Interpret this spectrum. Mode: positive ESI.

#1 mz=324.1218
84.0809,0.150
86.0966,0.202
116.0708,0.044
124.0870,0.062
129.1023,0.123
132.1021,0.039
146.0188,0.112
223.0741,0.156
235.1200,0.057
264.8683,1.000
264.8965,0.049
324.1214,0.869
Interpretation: Fragments with one fitting formula: 129.1023 C6H13N2O+, 124.0870 C6H10N3+, 86.0966 C5H12N+, 84.0809 C5H10N+. RT 202 s.

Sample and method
Source given for the study: Coral
MS platform: Q Exactive
Dataset: Coral Organelles
